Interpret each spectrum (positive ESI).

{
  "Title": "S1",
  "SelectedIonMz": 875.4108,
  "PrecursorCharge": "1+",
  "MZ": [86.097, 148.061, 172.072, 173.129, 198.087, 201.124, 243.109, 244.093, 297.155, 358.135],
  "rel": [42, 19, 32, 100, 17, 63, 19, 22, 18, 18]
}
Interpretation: By mass alone: 173.129 C8H17N2O2+, 172.072 C6H10N3O3+, 148.061 C5H10NO4+, 86.097 C5H12N+. Formula: undetermined. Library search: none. Retention time: 194 s.

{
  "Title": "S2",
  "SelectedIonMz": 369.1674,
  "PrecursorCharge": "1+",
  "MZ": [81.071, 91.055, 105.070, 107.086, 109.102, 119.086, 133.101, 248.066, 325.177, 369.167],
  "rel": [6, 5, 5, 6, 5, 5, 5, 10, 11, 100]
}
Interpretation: Likely formula C20H26O5 ([M+Na]+, ion C20H26NaO5+). A better scan would help confirm this. Estimated probability 0.86. Retention time: 553 s.
Peaks: 369.167: C20H26NaO5+ (precursor); 325.177: C19H26NaO3+ (CO2 lost); 248.066: C11H13NaO5+•; 133.101: C10H13+; 119.086: C9H11+; 109.102: C8H13+; 107.086: C8H11+; 105.070: C8H9+; 91.055: C7H7+; 81.071: C6H9+

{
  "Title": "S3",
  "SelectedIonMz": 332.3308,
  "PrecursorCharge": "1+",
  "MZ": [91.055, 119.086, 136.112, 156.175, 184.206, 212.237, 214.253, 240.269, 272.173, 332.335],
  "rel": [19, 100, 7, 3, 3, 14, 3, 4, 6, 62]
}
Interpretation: Candidate ion formulas, none certain: C23H42N+ (82% of fragment height). If C23H42N+: assigned ions: 212.237 C14H30N+, 136.112 C9H14N+, 119.086 C9H11+, 91.055 C7H7+. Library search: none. Retention time: 624 s.

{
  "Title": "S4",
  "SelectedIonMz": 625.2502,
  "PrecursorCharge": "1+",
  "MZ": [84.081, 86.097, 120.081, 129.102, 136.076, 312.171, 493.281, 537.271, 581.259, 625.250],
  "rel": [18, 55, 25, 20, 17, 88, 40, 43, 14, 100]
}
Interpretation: By mass alone: 136.076 C8H10NO+, 129.102 C6H13N2O+, 120.081 C8H10N+, 86.097 C5H12N+, 84.081 C5H10N+. Formula: undetermined. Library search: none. Retention time: 278 s.

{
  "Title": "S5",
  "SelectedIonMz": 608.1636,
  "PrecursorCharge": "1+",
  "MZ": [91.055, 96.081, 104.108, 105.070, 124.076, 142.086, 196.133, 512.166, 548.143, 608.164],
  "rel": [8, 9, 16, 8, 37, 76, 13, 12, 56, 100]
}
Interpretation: Precursor loses C2H4O2 to 548.143. By mass alone: 142.086 C7H12NO2+, 124.076 C7H10NO+, 105.070 C8H9+, 104.108 C5H14NO+, 96.081 C6H10N+, 91.055 C7H7+. Formula: undetermined. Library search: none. Retention time: 557 s.

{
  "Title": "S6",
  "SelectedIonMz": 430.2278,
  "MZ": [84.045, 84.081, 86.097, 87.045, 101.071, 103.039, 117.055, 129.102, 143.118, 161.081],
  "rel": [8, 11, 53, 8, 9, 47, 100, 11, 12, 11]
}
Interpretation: By mass alone: 161.081 C7H13O4+, 143.118 C7H15N2O+, 129.102 C6H13N2O+, 117.055 C5H9O3+, 103.039 C4H7O3+, 101.071 C4H9N2O+, 87.045 C4H7O2+, 86.097 C5H12N+, 84.081 C5H10N+, 84.045 C4H6NO+. Candidate ion formulas, none certain: C18H32N5O7+ (97% of fragment height). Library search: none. Retention time: 262 s.

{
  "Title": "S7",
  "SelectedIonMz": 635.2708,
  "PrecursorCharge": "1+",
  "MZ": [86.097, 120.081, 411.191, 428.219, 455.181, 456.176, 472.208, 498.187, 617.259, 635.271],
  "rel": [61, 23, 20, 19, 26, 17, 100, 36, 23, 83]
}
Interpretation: By mass alone: 120.081 C8H10N+, 86.097 C5H12N+. Candidate ion formulas, none certain: C33H39N4O9+ (95% of fragment height). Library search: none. Retention time: 351 s.

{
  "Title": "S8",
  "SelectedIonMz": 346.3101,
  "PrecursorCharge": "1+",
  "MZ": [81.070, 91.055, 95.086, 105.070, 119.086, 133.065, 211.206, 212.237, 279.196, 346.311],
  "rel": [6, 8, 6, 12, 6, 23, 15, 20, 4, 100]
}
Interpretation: Composition C23H40NO+; not identified further. A better scan would help confirm this. Estimated probability 0.92. Retention time: 592 s.
Peaks: 346.311: C23H40NO+ (precursor); 212.237: C14H30N+; 211.206: C14H27O+; 133.065: C9H9O+; 119.086: C9H11+; 105.070: C8H9+; 95.086: C7H11+; 91.055: C7H7+; 81.070: C6H9+
Possible structures for C23H40NO [M]+ (probability): CCCCCCCCCC(=O)CCCC[N+](C)(C)Cc1ccccc1 (in silico) (10%); something else (90%)

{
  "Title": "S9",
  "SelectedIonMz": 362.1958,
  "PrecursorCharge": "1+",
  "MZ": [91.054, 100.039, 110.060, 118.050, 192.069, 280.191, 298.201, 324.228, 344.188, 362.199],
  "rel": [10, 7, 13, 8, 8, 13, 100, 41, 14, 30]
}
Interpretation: Ion formula probably C20H28NO5+. Retention time: 365 s.

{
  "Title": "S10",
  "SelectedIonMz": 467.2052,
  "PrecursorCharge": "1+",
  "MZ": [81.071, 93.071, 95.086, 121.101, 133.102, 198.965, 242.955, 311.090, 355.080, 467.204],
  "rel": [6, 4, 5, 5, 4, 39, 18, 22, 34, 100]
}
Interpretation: By mass alone: 133.102 C10H13+, 121.101 C9H13+, 95.086 C7H11+, 93.071 C7H9+, 81.071 C6H9+. Formula: undetermined. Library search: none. Retention time: 631 s.

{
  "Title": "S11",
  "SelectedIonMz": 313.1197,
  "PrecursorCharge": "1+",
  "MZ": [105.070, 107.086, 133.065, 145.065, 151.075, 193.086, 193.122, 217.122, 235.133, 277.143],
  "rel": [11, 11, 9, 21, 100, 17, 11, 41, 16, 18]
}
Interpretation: Ion formula probably C16H22ClO4+. Estimated probability 0.61. Retention time: 433 s.
Peaks: 277.143: C16H21O4+ (HCl lost); 235.133: C14H19O3+ (C2H3ClO lost); 217.122: C14H17O2+ (C2H5ClO2 lost); 193.122: C12H17O2+; 193.086: C11H13O3+; 151.075: C9H11O2+; 145.065: C10H9O+; 133.065: C9H9O+; 107.086: C8H11+; 105.070: C8H9+

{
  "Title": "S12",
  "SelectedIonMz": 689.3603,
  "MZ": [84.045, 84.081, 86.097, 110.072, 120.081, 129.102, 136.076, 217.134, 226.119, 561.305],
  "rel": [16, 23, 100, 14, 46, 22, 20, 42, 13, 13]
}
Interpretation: By mass alone: 136.076 C8H10NO+, 129.102 C6H13N2O+, 120.081 C8H10N+, 110.072 C5H8N3+, 86.097 C5H12N+, 84.081 C5H10N+, 84.045 C4H6NO+. Formula: undetermined. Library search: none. Retention time: 304 s.

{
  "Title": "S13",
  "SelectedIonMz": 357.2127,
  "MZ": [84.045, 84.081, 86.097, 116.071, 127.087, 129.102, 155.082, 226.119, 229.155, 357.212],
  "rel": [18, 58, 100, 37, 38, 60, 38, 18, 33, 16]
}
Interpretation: Likely formula C16H28N4O5 ([M+H]+, ion C16H29N4O5+). Estimated probability 0.85. Retention time: 183 s.
Peaks: 357.212: C16H29N4O5+ (precursor); 229.155: C11H21N2O3+; 226.119: C10H16N3O3+; 155.082: C7H11N2O2+; 129.102: C6H13N2O+; 127.087: C6H11N2O+; 116.071: C5H10NO2+; 86.097: C5H12N+; 84.081: C5H10N+; 84.045: C4H6NO+

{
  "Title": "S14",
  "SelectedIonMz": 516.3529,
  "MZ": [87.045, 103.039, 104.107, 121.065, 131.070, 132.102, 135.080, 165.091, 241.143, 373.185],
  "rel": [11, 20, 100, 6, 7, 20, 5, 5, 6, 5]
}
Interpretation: Ion formula probably C27H50NO8+. Estimated probability 0.78. Retention time: 636 s.
Peaks: 373.185: C18H29O8+; 241.143: C13H21O4+; 165.091: C10H13O2+; 135.080: C9H11O+; 131.070: C6H11O3+; 121.065: C8H9O+; 103.039: C4H7O3+; 87.045: C4H7O2+

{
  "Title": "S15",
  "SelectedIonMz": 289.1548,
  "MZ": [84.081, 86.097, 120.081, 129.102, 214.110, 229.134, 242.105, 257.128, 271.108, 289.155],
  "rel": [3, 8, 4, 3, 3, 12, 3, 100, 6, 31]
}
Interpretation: Tentatively COC(=O)c1ccc(C)cc1C1=NC(C)(C(C)C)C(=O)N1 (C16H20N2O3, [M+H]+). Estimated probability 0.62. Retention time: 213 s.
Peaks: 289.155: C16H21N2O3+ (precursor); 257.128: C15H17N2O2+ (CH4O lost); 229.134: C14H17N2O+ (C2H4O2 lost); 120.081: C8H10N+; 86.097: C5H12N+
Possible structures for C16H20N2O3 [M+H]+ (probability): COC(=O)c1ccc(C)cc1C1=NC(C)(C(C)C)C(=O)N1 (62%); Imazamethabenz methyl (meta), COC(=O)c1cc(C)ccc1C1=NC(C)(C(C)C)C(=O)N1 (16%); Rollipyrrole, C=CC1=C(C)C(=O)NC1(C=C1NC(=O)C(CC)=C1C)OC (6%); CCC1=C(C)C(=O)NC1=Cc1[nH]c(C)c(C(=O)OC)c1C (4%); something else (12%)

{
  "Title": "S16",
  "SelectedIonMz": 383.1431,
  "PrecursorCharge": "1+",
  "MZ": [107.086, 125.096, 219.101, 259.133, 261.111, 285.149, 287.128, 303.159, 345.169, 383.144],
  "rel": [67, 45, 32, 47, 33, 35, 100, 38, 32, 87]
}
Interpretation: By mass alone: 125.096 C8H13O+, 107.086 C8H11+. Formula: undetermined. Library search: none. Retention time: 456 s.

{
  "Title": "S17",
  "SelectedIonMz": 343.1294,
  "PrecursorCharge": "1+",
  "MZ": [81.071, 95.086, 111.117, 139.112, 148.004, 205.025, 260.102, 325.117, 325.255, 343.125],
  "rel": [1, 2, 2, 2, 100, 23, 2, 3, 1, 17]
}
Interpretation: Likely formula C13H24N2O5S ([M+Na]+, ion C13H24N2NaO5S+). Likely class: Carboxylic acids and derivatives. Estimated probability 0.86. Retention time: 363 s.
Peaks: 205.025: C4H10N2NaO4S+
Possible structures for C13H24N2O5S [M+Na]+ (probability): CCCCCCC=CC(=O)NCC(=O)NCCS(=O)(=O)O (in silico) (15%); something else (85%)

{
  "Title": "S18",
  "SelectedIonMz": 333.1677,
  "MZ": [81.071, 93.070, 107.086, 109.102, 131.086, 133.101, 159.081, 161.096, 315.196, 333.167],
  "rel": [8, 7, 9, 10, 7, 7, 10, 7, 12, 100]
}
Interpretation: Ion formula probably C17H26NaO5+. This ion alone may not settle the call. Estimated probability 0.61. Retention time: 536 s.
Peaks: 333.167: C17H26NaO5+ (precursor); 161.096: C11H13O+; 159.081: C11H11O+; 133.101: C10H13+; 131.086: C10H11+; 109.102: C8H13+; 107.086: C8H11+; 93.070: C7H9+; 81.071: C6H9+

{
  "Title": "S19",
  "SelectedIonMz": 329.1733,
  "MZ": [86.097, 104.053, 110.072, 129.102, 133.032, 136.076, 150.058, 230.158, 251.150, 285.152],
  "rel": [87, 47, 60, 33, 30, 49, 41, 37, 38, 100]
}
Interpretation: By mass alone: 136.076 C8H10NO+, 129.102 C6H13N2O+, 110.072 C5H8N3+, 86.097 C5H12N+. Formula: undetermined. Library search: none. Retention time: 203 s.

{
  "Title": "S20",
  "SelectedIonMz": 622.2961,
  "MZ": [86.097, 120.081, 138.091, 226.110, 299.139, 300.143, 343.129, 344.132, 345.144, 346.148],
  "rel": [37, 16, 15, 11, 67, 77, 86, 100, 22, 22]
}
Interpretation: Likely formula C33H40N4O8 ([M+H]+, ion C33H41N4O8+). Likely class: Tetrapyrroles and derivatives. What was isolated is the M+1 isotope of that ion. Estimated probability 0.85. Retention time: 347 s.

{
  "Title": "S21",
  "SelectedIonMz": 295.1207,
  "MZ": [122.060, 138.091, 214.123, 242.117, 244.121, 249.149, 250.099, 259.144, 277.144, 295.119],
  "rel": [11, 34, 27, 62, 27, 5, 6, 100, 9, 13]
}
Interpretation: Ion formula probably C15H20ClN2O2+. Estimated probability 0.60. Retention time: 388 s.
Peaks: 295.119: C15H20ClN2O2+ (precursor); 259.144: C15H19N2O2+ (HCl lost); 250.099: C14H17ClNO+ (CH3NO lost); 242.117: C12H19ClN2O+•; 214.123: C14H16NO+ (CH4ClNO lost); 138.091: C8H12NO+; 122.060: C7H8NO+

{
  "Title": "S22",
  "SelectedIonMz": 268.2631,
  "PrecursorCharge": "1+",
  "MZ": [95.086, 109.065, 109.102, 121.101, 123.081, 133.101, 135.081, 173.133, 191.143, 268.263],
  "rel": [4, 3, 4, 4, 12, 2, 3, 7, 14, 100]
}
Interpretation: Ion formula probably C17H34NO+. Possibly formed in the source. Estimated probability 0.87. Retention time: 575 s.
Peaks: 268.263: C17H34NO+ (precursor); 133.101: C10H13+; 123.081: C8H11O+; 121.101: C9H13+; 109.102: C8H13+; 109.065: C7H9O+; 95.086: C7H11+

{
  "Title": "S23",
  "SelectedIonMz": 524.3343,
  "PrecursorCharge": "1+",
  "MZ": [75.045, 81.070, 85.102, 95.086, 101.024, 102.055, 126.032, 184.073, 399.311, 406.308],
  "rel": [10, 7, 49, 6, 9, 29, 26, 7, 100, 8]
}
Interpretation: Ion formula probably C25H51NO8P+. Estimated probability 0.60. Retention time: 620 s.
Peaks: 406.308: C21H45NO4P+; 399.311: C23H43O5+; 184.073: C5H15NO4P+; 126.032: C2H9NO3P+; 102.055: C4H8NO2+; 101.024: C4H5O3+; 95.086: C7H11+; 85.102: C6H13+; 81.070: C6H9+; 75.045: C3H7O2+

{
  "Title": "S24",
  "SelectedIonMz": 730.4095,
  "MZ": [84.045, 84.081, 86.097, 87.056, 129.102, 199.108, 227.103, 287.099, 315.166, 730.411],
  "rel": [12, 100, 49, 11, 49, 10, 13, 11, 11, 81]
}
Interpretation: By mass alone: 129.102 C6H13N2O+, 87.056 C3H7N2O+, 86.097 C5H12N+, 84.081 C5H10N+, 84.045 C4H6NO+. Formula: undetermined. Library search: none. Retention time: 209 s.

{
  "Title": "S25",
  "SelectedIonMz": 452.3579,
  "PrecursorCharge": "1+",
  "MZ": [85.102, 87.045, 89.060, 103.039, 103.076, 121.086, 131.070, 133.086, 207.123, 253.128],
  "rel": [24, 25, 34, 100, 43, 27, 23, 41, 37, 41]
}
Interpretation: Tentatively CCCCCCCCCCCCCOCCOCCOCCOCCOCC(=O)O or a related isomer (C23H46O7, [M+NH4]+). Likely class: Carboxylic acids and derivatives. Estimated probability 0.57. Retention time: 647 s.
Peaks: 253.128: C10H21O7+; 207.123: C9H19O5+; 133.086: C6H13O3+; 131.070: C6H11O3+; 121.086: C5H13O3+; 103.076: C5H11O2+; 103.039: C4H7O3+; 89.060: C4H9O2+; 87.045: C4H7O2+; 85.102: C6H13+
Possible structures for C23H46O7 [M+NH4]+ (probability): CCCCCCCCCCCCCOCCOCCOCCOCCOCC(=O)O (57%); something else (43%)

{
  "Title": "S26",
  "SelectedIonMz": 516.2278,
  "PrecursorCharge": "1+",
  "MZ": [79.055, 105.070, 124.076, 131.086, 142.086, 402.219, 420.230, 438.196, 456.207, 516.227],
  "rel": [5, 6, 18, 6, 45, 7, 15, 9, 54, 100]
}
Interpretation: Precursor loses C2H4O2 to 456.207. Candidate ion formulas, none certain: C24H40NO7P2+ (93% of fragment height). Top candidate: [M+H]+ of C24H39NO7P2. If C24H40NO7P2+: fragment formulas: 456.207 C22H36NO5P2+, 438.196 C22H34NO4P2+, 420.230 C23H35NO4P+, 402.219 C23H33NO3P+, 142.086 C7H12NO2+, 131.086 C10H11+, 124.076 C7H10NO+, 105.070 C8H9+, 79.055 C6H7+. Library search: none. Retention time: 536 s.

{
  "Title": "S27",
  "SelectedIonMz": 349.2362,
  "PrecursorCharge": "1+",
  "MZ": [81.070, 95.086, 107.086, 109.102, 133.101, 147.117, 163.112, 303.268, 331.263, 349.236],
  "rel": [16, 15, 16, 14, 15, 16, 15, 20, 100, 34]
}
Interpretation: Composition C21H33O4+; not identified further. Estimated probability 1.00. Retention time: 607 s.
Peaks: 349.236: C21H33O4+ (precursor); 163.112: C11H15O+; 147.117: C11H15+; 133.101: C10H13+; 109.102: C8H13+; 107.086: C8H11+; 95.086: C7H11+; 81.070: C6H9+

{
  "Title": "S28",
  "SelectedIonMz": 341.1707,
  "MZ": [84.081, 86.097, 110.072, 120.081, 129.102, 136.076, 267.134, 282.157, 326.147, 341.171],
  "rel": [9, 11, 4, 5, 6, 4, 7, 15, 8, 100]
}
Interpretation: Ion formula probably C16H25N2O6+. This ion alone may not settle the call. Estimated probability 0.69. Retention time: 171 s.
Peaks: 341.171: C16H25N2O6+ (precursor); 326.147: C15H22N2O6+•; 282.157: C14H22N2O4+•; 267.134: C13H19N2O4+ (C3H6O2 lost); 136.076: C8H10NO+; 129.102: C6H13N2O+; 120.081: C8H10N+; 86.097: C5H12N+; 84.081: C5H10N+

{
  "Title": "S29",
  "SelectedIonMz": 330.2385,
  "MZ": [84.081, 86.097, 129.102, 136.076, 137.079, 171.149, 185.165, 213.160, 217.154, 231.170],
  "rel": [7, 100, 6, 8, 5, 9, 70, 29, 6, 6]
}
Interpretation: Tentatively Ile-Val-Val, CCC(C)C(N)C(=O)NC(C(=O)NC(C(=O)O)C(C)C)C(C)C or a related isomer (C16H31N3O4, [M+H]+). Likely class: Polypeptides. Estimated probability 0.52. Retention time: 213 s.
Peaks: 231.170: C11H23N2O3+ (C5H9NO lost); 217.154: C10H21N2O3+; 213.160: C11H21N2O2+; 185.165: C10H21N2O+; 171.149: C9H19N2O+; 136.076: C8H10NO+; 129.102: C6H13N2O+; 86.097: C5H12N+; 84.081: C5H10N+
Possible structures for C16H31N3O4 [M+H]+ (probability): Ile-Val-Val, CCC(C)C(N)C(=O)NC(C(=O)NC(C(=O)O)C(C)C)C(C)C (22%); Leu-Val-Val, CC(C)CC(N)C(=O)NC(C(=O)NC(C(=O)O)C(C)C)C(C)C (19%); Val-Leu-Val, CC(C)CC(NC(=O)C(N)C(C)C)C(=O)NC(C(=O)O)C(C)C (3%); something else (56%)

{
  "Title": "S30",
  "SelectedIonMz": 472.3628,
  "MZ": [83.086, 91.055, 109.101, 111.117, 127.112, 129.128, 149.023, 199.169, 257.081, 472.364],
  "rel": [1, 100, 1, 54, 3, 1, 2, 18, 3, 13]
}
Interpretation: Composition C26H50NO6+; not identified further. Likely class: Benzene and substituted derivatives. A better scan would help confirm this. Estimated probability 0.93. Retention time: 659 s.
Peaks: 472.364: C26H50NO6+ (precursor); 199.169: C12H23O2+; 111.117: C8H15+; 91.055: C7H7+

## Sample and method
Source given for the study: Lingulodinium
Instrument: Q Exactive
Sample: method: positive mode; setting: coastal pier, red tide bloom; material: seawater dissolved organic matter (PPL extracted)
Dataset: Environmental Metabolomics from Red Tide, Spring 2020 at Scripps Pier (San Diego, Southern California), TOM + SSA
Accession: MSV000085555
